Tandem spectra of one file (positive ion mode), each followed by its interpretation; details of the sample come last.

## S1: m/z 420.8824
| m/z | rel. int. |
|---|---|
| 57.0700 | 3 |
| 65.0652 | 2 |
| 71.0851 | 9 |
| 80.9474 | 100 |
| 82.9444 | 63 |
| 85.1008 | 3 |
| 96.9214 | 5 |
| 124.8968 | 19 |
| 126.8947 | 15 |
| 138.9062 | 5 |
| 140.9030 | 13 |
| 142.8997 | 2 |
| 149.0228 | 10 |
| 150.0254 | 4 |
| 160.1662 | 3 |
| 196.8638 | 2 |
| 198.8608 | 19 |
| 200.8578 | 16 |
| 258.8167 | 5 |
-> Likely inorganic or metal-containing ion. Elutes at 38 s.

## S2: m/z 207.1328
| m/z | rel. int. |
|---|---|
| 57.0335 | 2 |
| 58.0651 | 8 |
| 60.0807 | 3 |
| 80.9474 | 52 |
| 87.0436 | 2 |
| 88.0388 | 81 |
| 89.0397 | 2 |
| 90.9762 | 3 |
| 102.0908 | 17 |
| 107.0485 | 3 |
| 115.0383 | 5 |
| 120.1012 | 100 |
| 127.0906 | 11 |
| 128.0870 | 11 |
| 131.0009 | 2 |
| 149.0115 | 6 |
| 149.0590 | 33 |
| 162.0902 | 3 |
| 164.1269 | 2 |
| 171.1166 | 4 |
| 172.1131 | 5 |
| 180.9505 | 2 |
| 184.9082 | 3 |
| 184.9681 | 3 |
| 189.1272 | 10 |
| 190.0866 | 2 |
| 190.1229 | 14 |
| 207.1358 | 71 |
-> Fragments with one fitting formula: 120.1012 C5H14NO2+, 102.0908 C5H12NO+, 88.0388 C3H6NO2+, 58.0651 C3H8N+. No formula scored well. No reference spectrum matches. Elutes at 39 s.

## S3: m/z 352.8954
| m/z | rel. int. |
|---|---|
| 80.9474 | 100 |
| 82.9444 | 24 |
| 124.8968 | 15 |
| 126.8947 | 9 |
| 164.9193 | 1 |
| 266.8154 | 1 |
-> Likely inorganic or metal-containing ion. Elutes at 38 s.

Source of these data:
Method: laboratory 30
Run type: blank
Data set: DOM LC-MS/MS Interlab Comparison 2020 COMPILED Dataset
